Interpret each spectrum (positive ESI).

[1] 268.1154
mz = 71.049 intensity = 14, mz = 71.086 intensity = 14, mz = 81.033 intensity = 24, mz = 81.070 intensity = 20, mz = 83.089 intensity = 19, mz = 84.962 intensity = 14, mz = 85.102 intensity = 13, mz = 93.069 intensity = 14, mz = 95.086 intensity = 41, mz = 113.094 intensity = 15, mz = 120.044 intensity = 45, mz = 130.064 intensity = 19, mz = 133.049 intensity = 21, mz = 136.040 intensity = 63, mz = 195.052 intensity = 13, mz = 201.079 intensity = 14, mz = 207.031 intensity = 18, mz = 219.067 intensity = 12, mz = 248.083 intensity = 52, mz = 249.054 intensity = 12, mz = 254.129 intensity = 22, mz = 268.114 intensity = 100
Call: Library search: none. Formula: undetermined. By mass alone: 95.086 C7H11+, 85.102 C6H13+, 81.070 C6H9+, 71.086 C5H11+. Eluted at 7.5 min.

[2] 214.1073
mz = 71.049 intensity = 60 ann = C4H7O+ (loss of C6H9NO3), mz = 72.053 intensity = 5, mz = 74.024 intensity = 15 ann = C2H4NO2+ (loss of C8H12O2), mz = 74.060 intensity = 56 ann = C3H8NO+ (loss of C7H8O3), mz = 84.044 intensity = 11 ann = C4H6NO+ (loss of C6H10O3), mz = 84.960 intensity = 31, mz = 98.060 intensity = 6 ann = C5H8NO+ (loss of C5H8O3), mz = 102.055 intensity = 100 ann = C4H8NO2+ (loss of C6H8O2), mz = 103.058 intensity = 4, mz = 113.060 intensity = 60 ann = C6H9O2+ (loss of C4H7NO2), mz = 168.063 intensity = 4, mz = 170.079 intensity = 7, mz = 175.085 intensity = 5, mz = 185.071 intensity = 12, mz = 186.074 intensity = 4, mz = 193.075 intensity = 6, mz = 194.080 intensity = 37, mz = 195.092 intensity = 54, mz = 196.096 intensity = 8, mz = 197.071 intensity = 4, mz = 211.086 intensity = 5, mz = 212.090 intensity = 59
Call: Likely 3-oxo-C6-homoserine lactone, CCCC(=O)CC(=O)NC1CCOC1=O or a close isomer (C10H15NO4, [M+H]+). Eluted at 7.5 min.
Ranked candidates for C10H15NO4 [M+H]+: 3-oxo-C6-homoserine lactone, CCCC(=O)CC(=O)NC1CCOC1=O 30%; none of these 70%

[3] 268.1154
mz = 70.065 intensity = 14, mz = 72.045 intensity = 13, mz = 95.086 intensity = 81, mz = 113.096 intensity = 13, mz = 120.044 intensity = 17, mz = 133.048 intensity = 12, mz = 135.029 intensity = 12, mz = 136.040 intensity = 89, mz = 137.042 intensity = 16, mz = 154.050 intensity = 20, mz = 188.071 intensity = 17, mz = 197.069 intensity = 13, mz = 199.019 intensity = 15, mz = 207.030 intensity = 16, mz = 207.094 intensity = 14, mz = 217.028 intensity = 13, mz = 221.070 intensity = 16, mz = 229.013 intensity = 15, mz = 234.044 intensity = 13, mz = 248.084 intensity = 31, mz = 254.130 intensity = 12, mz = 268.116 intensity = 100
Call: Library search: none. Formula: undetermined. By mass alone: 95.086 C7H11+, 72.045 C3H6NO+, 70.065 C4H8N+. Eluted at 7.5 min.

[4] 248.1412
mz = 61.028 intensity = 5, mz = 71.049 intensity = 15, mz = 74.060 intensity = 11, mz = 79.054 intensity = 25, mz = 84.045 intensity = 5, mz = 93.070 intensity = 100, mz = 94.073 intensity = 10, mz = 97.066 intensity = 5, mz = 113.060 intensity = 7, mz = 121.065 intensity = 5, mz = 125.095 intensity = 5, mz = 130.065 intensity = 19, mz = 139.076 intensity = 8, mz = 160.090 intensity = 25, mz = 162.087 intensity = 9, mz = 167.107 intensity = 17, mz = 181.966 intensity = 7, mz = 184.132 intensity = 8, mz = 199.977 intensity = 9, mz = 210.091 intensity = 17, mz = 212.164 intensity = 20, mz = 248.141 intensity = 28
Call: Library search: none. Formula: undetermined. Precursor loses HCl to 212.164. By mass alone: 130.065 C9H8N+, 93.070 C7H9+, 79.054 C6H7+, 74.060 C3H8NO+. Eluted at 7.7 min.

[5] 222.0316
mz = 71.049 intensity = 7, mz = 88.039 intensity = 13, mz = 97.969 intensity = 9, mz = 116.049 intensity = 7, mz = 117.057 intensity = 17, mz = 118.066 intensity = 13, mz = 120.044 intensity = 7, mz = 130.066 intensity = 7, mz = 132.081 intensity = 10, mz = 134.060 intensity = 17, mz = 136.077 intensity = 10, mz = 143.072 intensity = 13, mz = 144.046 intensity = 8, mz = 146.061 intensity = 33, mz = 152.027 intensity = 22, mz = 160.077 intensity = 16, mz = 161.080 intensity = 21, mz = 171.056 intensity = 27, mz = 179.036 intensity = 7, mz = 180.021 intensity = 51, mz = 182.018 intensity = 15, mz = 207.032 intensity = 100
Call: C11H9ClNO2+; most likely C11H8ClNO2 as [M+H]+. No structure assigned. Some main peaks are unassigned, so the spectrum may be mixed. Eluted at 7.7 min.

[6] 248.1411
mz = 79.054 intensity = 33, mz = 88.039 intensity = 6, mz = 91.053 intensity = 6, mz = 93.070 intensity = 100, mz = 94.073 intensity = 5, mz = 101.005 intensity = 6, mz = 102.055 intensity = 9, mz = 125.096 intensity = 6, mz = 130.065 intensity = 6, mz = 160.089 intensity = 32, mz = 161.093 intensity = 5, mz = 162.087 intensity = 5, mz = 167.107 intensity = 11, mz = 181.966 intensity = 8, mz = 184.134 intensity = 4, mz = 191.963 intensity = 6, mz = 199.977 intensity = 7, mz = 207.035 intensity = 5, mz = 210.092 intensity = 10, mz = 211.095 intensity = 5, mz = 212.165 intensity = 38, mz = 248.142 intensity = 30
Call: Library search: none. Formula: undetermined. Precursor loses HCl to 212.165. By mass alone: 130.065 C9H8N+, 102.055 C4H8NO2+, 93.070 C7H9+, 88.039 C3H6NO2+, 79.054 C6H7+. Eluted at 7.7 min.

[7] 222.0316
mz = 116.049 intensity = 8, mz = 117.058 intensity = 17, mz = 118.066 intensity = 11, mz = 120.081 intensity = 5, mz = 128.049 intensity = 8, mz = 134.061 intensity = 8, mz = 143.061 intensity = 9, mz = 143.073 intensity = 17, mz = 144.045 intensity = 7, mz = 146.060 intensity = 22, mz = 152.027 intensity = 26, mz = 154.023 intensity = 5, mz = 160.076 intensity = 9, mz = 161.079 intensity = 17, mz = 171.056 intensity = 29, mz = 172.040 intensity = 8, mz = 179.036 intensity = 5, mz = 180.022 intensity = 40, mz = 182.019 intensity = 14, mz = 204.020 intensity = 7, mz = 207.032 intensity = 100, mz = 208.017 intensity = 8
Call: C11H9ClNO2+; most likely C11H8ClNO2 as [M+H]+. No structure assigned. Some main peaks are unassigned, so the spectrum may be mixed. Eluted at 7.7 min.

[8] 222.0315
mz = 116.050 intensity = 6 ann = C8H6N+ (loss of C3H3ClO2), mz = 117.058 intensity = 26 ann = C8H7N+•, mz = 118.065 intensity = 10 ann = C8H8N+ (loss of C3HClO2), mz = 128.050 intensity = 12 ann = C9H6N+ (loss of C2H3ClO2), mz = 134.060 intensity = 9 ann = C8H8NO+ (loss of C3HClO), mz = 143.061 intensity = 14, mz = 143.073 intensity = 21 ann = C10H9N+•, mz = 144.045 intensity = 8 ann = C9H6NO+ (loss of C2H3ClO), mz = 146.061 intensity = 12 ann = C9H8NO+ (loss of C2HClO), mz = 152.027 intensity = 29 ann = C8H7ClN+ (loss of C3H2O2), mz = 154.023 intensity = 9, mz = 161.078 intensity = 9, mz = 171.055 intensity = 30, mz = 172.039 intensity = 6 ann = C10H6NO2+ (loss of CH3Cl), mz = 177.034 intensity = 5, mz = 178.042 intensity = 5 ann = C10H9ClN+ (loss of CO2), mz = 179.037 intensity = 5, mz = 180.021 intensity = 55 ann = C9H7ClNO+ (loss of C2H2O), mz = 182.019 intensity = 17, mz = 189.066 intensity = 9, mz = 204.021 intensity = 11 ann = C11H7ClNO+ (loss of H2O), mz = 207.033 intensity = 100
Call: C11H9ClNO2+; most likely C11H8ClNO2 as [M+H]+. No structure assigned. Eluted at 7.8 min.

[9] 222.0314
mz = 116.050 intensity = 5 ann = C8H6N+ (loss of C3H3ClO2), mz = 117.058 intensity = 34 ann = C8H7N+•, mz = 118.064 intensity = 7, mz = 128.050 intensity = 8 ann = C9H6N+ (loss of C2H3ClO2), mz = 143.060 intensity = 13, mz = 143.073 intensity = 31 ann = C10H9N+•, mz = 146.061 intensity = 9 ann = C9H8NO+ (loss of C2HClO), mz = 152.027 intensity = 43 ann = C8H7ClN+ (loss of C3H2O2), mz = 154.023 intensity = 11, mz = 164.027 intensity = 6 ann = C9H7ClN+ (loss of C2H2O2), mz = 171.056 intensity = 41, mz = 172.040 intensity = 5 ann = C10H6NO2+ (loss of CH3Cl), mz = 176.027 intensity = 6 ann = C10H7ClN+ (loss of CH2O2), mz = 177.034 intensity = 5, mz = 178.041 intensity = 7 ann = C10H9ClN+ (loss of CO2), mz = 180.022 intensity = 79 ann = C9H7ClNO+ (loss of C2H2O), mz = 181.024 intensity = 10, mz = 182.019 intensity = 20, mz = 189.066 intensity = 9, mz = 204.021 intensity = 11 ann = C11H7ClNO+ (loss of H2O), mz = 207.032 intensity = 100, mz = 208.016 intensity = 8 ann = C10H7ClNO2+ (loss of CH2)
Call: C11H9ClNO2+; most likely C11H8ClNO2 as [M+H]+. No structure assigned. Eluted at 7.8 min.

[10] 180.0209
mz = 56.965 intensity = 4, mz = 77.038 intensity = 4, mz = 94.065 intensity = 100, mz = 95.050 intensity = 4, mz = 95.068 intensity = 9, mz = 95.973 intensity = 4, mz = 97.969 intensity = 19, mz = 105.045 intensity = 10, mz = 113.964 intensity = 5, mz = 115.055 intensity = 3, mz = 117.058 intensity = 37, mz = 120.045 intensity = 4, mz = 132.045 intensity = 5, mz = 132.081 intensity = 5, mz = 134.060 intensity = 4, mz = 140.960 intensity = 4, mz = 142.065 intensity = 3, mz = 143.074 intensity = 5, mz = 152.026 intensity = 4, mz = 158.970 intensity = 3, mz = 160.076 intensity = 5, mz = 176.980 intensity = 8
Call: Best ion formula, uncertain: C9H7ClNO+. Possibly formed in the source. Some main peaks are unassigned, so the spectrum may be mixed. Eluted at 7.8 min.

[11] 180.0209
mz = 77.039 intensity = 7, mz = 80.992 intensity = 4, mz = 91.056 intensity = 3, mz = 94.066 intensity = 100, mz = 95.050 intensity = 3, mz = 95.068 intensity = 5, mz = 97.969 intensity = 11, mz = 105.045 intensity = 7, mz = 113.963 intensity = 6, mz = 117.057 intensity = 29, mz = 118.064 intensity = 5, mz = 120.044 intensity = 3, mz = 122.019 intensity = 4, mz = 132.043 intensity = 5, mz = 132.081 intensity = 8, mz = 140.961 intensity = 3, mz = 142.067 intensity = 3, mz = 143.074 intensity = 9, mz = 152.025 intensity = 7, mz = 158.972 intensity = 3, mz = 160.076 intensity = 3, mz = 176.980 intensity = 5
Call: Best ion formula, uncertain: C9H7ClNO+. Possibly formed in the source. Some main peaks are unassigned, so the spectrum may be mixed. Eluted at 7.8 min.

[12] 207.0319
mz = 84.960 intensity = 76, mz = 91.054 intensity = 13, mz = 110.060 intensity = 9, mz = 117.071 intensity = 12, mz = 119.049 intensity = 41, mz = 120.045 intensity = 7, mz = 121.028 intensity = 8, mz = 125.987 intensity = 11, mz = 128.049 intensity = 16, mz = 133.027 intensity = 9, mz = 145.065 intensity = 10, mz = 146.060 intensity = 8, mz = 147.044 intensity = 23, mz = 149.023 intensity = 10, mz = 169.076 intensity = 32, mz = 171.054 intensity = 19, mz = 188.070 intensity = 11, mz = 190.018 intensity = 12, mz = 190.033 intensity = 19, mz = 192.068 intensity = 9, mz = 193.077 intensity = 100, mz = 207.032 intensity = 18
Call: Likely calcium adduct ion: CaC7H9N3O2+. Eluted at 7.9 min.

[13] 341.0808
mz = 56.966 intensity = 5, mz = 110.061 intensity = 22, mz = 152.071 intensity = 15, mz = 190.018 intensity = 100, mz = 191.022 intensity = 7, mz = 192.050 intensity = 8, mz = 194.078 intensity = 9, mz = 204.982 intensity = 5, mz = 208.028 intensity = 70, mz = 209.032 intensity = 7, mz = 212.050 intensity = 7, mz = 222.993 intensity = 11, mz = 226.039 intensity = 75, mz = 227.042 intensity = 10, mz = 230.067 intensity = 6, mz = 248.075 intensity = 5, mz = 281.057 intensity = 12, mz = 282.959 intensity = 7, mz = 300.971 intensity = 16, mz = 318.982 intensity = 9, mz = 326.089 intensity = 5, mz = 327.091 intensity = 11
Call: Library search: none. Candidate ion formulas, none certain: C14H17N2O6S+ (77% of fragment height). By mass alone: 152.071 C8H10NO2+, 110.061 C6H8NO+. Eluted at 8.0 min.

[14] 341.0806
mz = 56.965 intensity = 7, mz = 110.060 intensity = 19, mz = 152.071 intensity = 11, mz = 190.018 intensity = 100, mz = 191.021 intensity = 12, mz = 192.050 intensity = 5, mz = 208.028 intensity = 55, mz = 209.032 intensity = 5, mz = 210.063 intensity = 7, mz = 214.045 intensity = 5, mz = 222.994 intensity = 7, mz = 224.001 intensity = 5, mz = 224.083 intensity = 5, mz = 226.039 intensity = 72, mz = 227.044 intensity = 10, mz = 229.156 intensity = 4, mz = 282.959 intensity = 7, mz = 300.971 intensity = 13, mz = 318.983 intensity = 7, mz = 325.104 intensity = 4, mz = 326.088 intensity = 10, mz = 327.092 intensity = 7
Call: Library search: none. Candidate ion formulas, none certain: C14H17N2O6S+ (74% of fragment height). By mass alone: 152.071 C8H10NO2+. Eluted at 8.0 min.

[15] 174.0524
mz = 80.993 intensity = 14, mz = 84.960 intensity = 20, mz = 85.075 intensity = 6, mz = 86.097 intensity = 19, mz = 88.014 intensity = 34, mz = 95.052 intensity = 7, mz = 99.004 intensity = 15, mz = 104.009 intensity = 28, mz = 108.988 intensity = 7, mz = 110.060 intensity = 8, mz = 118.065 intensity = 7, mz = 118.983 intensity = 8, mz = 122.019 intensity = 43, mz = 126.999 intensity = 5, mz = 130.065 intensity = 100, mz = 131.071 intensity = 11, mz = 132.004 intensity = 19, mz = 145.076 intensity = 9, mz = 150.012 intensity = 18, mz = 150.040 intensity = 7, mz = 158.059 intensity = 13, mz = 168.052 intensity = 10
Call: The ion is C8H9NNaO2+. This ion alone may not settle the call. Some main peaks are unassigned, so the spectrum may be mixed. Eluted at 8.1 min.

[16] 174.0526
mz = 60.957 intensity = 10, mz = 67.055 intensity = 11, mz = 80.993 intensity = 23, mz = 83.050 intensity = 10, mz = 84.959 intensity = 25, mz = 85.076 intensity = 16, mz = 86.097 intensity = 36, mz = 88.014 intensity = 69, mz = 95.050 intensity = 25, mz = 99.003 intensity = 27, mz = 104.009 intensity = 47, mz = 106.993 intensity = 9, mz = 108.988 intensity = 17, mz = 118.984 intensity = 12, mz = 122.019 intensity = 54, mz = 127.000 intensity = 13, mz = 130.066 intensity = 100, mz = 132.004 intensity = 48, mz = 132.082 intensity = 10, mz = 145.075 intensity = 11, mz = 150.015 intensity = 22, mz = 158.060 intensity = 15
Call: Best ion formula, uncertain: C8H9NNaO2+. This ion alone may not settle the call. Some main peaks are unassigned, so the spectrum may be mixed. Eluted at 8.1 min.

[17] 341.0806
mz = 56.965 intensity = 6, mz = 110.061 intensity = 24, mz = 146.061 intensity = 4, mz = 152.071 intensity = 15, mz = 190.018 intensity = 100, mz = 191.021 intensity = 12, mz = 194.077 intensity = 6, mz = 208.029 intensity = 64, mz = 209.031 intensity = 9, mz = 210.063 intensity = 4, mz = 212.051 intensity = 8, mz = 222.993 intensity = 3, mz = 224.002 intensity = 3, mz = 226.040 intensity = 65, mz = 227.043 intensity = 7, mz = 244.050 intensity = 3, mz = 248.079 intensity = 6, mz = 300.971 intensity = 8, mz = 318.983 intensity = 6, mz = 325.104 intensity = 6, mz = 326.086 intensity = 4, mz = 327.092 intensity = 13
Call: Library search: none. Candidate ion formulas, none certain: C14H17N2O6S+ (79% of fragment height). By mass alone: 110.061 C6H8NO+. Eluted at 8.1 min.

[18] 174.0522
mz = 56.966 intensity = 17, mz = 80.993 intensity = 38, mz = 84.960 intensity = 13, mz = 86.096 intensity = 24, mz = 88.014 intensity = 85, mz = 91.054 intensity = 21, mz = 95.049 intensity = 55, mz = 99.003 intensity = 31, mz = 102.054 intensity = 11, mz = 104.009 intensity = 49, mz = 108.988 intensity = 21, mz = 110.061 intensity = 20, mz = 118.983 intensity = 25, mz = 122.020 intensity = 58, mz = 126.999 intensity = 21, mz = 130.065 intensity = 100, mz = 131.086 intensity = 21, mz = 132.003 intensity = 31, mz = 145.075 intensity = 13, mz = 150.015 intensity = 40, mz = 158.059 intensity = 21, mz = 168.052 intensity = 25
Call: The ion is C8H9NNaO2+. This ion alone may not settle the call. Some main peaks are unassigned, so the spectrum may be mixed. Eluted at 8.1 min.

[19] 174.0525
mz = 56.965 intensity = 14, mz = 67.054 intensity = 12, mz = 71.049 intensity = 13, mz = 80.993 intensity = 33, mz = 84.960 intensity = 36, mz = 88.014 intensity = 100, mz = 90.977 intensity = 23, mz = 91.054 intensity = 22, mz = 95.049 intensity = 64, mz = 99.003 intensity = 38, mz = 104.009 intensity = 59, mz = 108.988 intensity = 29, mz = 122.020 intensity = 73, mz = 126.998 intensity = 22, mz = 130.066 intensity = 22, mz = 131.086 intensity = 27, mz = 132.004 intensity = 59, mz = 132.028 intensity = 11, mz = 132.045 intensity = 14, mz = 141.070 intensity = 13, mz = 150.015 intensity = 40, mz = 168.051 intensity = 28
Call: Best ion formula, uncertain: C8H9NNaO2+. This ion alone may not settle the call. Some main peaks are unassigned, so the spectrum may be mixed. Eluted at 8.2 min.

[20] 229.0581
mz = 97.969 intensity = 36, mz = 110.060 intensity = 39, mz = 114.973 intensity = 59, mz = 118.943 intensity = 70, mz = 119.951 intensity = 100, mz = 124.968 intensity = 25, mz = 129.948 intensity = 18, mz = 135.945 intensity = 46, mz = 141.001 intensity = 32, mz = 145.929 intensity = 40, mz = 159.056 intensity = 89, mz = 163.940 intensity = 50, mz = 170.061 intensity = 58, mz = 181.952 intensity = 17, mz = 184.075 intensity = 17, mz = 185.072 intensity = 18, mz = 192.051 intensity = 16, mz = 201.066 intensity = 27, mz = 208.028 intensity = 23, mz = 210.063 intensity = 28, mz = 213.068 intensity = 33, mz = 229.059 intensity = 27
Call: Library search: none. Formula: undetermined. Eluted at 8.2 min.

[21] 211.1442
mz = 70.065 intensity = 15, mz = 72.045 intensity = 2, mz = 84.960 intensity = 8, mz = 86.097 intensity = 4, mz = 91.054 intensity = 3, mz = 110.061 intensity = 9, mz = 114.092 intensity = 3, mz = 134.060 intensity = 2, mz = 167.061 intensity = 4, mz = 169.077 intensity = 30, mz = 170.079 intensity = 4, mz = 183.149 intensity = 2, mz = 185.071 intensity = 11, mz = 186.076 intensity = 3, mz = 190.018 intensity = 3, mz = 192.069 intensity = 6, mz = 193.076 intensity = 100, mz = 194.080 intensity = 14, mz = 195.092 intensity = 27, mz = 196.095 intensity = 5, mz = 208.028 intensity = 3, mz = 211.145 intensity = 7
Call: Best ion formula, uncertain: C11H19N2O2+. Eluted at 8.2 min.

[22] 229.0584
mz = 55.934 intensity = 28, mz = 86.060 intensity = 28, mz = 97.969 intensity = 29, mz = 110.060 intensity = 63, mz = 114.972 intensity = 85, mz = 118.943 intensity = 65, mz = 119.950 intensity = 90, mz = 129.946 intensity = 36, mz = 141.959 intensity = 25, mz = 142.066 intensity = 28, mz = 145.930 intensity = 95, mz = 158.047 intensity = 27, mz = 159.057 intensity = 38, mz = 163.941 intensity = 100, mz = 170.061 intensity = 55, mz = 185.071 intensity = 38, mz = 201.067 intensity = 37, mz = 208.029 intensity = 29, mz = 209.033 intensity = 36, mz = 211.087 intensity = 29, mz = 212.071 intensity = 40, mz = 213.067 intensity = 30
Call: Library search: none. Formula: undetermined. By mass alone: 86.060 C4H8NO+. Eluted at 8.2 min.

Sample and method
Sample origin: Pseudomonas aurantiaca
Instrument: maXis
Preparation in this study: Cultures grown in DMBgly, KsB, MM9 or R4 media; extracts analysed by LC-MS/MS on a maXis qTOF.
Strain: PB-St2
Project: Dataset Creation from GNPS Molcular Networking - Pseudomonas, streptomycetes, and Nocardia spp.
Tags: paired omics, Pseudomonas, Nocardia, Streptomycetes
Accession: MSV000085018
